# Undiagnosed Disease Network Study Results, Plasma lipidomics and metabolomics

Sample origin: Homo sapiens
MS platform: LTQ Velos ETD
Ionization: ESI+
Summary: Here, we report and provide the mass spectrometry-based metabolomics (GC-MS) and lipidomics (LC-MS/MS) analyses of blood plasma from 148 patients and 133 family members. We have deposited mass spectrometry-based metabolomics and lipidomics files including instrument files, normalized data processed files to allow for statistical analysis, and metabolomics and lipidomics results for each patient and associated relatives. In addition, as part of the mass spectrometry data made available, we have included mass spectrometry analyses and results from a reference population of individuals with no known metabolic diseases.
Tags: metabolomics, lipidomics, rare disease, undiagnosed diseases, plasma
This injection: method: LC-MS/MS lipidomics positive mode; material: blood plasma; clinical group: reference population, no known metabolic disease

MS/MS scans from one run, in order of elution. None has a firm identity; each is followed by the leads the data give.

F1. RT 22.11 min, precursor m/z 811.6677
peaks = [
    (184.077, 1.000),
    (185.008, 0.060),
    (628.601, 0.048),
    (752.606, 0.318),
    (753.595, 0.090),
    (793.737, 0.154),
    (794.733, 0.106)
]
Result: Best ion formula, uncertain: C47H92N2O6P+.

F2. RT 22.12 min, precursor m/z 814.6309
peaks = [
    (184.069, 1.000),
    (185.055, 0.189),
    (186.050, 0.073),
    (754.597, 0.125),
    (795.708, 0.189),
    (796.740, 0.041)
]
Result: Best ion formula, uncertain: C46H89NO8P+. This scan alone may not settle the call.

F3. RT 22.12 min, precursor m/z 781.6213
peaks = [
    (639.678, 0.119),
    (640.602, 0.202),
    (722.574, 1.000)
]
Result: Neutral losses: C2H8NO4P to 640.602. Likely formula C43H87N2O6P ([M+Na]+, ion C43H87N2NaO6P+). This scan alone may not settle the call. Confidence 0.90.

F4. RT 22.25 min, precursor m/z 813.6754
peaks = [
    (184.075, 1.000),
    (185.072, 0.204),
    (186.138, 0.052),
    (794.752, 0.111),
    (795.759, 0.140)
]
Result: Best ion formula, uncertain: C47H92N2O6P+. The selected precursor is its M+2 isotope peak.

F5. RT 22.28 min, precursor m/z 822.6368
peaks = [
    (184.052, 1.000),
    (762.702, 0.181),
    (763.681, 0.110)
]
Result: Likely the lipid PC O-40:5 (C48H88NO7P, [M+H]+). This scan alone may not settle the call. Confidence 0.79.

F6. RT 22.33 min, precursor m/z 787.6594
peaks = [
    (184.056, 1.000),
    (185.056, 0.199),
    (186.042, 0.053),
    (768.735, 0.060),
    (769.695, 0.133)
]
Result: Best ion formula, uncertain: C45H90N2O6P+. The selected precursor is its M+2 isotope peak.

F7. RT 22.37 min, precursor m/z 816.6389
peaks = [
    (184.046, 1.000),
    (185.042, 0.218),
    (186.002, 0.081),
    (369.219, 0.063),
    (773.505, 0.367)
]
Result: Best ion formula, uncertain: C46H89NO8P+. The selected precursor is its M+2 isotope peak.

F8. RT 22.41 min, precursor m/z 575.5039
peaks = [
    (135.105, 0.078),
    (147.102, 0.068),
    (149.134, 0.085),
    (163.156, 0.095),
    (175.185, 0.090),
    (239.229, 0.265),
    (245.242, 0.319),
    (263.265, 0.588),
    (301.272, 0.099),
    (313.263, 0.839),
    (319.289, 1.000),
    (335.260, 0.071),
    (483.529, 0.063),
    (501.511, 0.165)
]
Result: The ion is C37H67O4+. This scan alone may not settle the call. Some main peaks are unassigned, so the spectrum may be mixed.

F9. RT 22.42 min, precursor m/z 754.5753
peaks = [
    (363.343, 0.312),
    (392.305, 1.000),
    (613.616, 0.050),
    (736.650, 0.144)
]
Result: The ion is C43H81NO7P+. This scan alone may not settle the call. Confidence 0.96.

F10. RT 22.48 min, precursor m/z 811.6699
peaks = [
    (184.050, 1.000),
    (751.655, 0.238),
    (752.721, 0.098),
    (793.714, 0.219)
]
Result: Likely formula C47H91N2O6P ([M+H]+, ion C47H92N2O6P+). This scan alone may not settle the call. Confidence 0.80.

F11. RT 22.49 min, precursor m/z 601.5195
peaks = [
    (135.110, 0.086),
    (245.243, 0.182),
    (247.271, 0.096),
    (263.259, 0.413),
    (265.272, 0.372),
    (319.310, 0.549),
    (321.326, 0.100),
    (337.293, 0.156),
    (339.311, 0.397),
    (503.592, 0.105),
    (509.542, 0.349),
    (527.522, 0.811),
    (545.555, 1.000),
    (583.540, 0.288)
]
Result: Best ion formula, uncertain: C39H69O4+. This scan alone may not settle the call. Some main peaks are unassigned, so the spectrum may be mixed.

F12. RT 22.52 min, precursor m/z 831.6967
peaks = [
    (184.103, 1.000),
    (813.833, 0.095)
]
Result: Best ion formula, uncertain: C47H96N2O7P+. This scan alone may not settle the call.

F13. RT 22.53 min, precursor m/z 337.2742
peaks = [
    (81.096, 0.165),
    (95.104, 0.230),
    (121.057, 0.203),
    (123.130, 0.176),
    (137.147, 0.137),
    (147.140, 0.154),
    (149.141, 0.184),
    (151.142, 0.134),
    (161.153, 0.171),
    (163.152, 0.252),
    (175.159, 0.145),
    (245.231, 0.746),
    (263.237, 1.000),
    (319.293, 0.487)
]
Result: Peaks explained: 263.237 C18H31O+, 161.153 C9H21O2+. The ion is C21H37O3+. Some main peaks are unassigned, so the spectrum may be mixed.

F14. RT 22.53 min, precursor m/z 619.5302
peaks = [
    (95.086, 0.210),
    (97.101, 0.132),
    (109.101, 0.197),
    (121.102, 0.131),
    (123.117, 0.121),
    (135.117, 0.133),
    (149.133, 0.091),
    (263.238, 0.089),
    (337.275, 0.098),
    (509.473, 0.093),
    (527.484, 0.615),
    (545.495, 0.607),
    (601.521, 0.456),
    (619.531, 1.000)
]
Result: Neutral losses: H2O to 601.521. Likely formula C39H70O5 ([M+H]+, ion C39H71O5+). Confidence 0.85.

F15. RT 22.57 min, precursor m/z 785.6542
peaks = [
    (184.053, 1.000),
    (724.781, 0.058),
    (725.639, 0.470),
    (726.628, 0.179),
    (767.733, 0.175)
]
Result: Tentatively the lipid SM 40:2;O2 (C45H89N2O6P, [M+H]+). Confidence 0.70.

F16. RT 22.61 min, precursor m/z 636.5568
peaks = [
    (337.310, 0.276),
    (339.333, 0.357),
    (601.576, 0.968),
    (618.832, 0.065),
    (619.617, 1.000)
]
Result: Best ion formula, uncertain: C39H74NO5+. This scan alone may not settle the call. Some main peaks are unassigned, so the spectrum may be mixed.

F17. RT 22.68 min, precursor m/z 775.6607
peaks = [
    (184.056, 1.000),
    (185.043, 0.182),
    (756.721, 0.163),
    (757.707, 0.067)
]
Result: Best ion formula, uncertain: C44H90N2O6P+. The selected precursor is its M+2 isotope peak.

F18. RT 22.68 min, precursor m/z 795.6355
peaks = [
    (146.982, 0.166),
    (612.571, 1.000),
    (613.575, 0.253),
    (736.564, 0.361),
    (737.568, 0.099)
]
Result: Neutral losses: C3H9N to 736.564. Likely formula C44H89N2O6P ([M+Na]+, ion C44H89N2NaO6P+). Class: Sphingolipids. Confidence 0.78.

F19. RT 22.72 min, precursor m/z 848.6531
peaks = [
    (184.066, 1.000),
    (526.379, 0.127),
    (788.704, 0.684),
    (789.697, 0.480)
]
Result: Best ion formula, uncertain: C50H91NO7P+. This scan alone may not settle the call.

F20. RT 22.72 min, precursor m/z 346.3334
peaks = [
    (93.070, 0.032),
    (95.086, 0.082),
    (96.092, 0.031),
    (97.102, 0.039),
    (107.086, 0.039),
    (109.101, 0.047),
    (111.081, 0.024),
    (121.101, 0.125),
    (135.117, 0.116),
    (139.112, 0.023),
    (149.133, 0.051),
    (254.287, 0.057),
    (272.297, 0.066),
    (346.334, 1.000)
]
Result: Low-mass fragments fit 135.117 C10H15+, 121.101 C9H13+, 95.086 C7H11+. Candidate ion formulas, none certain: C20H44NO3+ 0.15. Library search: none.

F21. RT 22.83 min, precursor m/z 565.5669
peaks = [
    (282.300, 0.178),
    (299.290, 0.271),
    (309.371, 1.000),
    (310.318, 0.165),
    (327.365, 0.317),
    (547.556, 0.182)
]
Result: Neutral losses: H2O to 547.556. Best ion formula, uncertain: C36H73N2O2+. Some main peaks are unassigned, so the spectrum may be mixed.

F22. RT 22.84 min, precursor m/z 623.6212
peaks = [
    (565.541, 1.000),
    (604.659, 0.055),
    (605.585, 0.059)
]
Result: Likely inorganic or metal-containing ion. This scan alone may not settle the call. Confidence 0.78.

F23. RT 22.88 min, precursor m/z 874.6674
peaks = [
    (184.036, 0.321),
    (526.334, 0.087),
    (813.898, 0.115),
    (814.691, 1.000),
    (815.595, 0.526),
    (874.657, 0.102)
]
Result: Neutral losses: C3H9N to 815.595. Best ion formula, uncertain: C52H93NO7P+. This scan alone may not settle the call.

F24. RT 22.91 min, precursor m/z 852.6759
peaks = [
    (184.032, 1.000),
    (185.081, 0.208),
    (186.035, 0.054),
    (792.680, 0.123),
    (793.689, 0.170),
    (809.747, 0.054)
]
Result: Tentatively the lipid PC O-42:5 (C50H92NO7P, [M+H]+). The selected precursor is its M+2 isotope peak. Confidence 0.61.

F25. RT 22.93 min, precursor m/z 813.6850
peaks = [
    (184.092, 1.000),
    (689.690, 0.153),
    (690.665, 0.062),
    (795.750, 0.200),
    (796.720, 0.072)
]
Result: Best ion formula, uncertain: C47H94N2O6P+. This scan alone may not settle the call. Some main peaks are unassigned, so the spectrum may be mixed.

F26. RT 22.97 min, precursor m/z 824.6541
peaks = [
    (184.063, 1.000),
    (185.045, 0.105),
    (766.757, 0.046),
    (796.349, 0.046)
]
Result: Best ion formula, uncertain: C48H91NO7P+. This scan alone may not settle the call.

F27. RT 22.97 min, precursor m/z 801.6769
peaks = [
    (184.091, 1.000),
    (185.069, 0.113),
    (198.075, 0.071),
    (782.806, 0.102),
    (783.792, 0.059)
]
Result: Best ion formula, uncertain: C46H92N2O6P+. The selected precursor is its M+2 isotope peak.

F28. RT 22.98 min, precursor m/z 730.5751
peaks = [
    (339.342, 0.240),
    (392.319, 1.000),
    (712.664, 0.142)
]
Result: Best ion formula, uncertain: C41H81NO7P+. This scan alone may not settle the call.

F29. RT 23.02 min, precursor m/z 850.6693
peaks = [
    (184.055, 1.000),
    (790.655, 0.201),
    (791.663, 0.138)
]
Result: Best ion formula, uncertain: C50H93NO7P+. This scan alone may not settle the call. Some main peaks are unassigned, so the spectrum may be mixed.
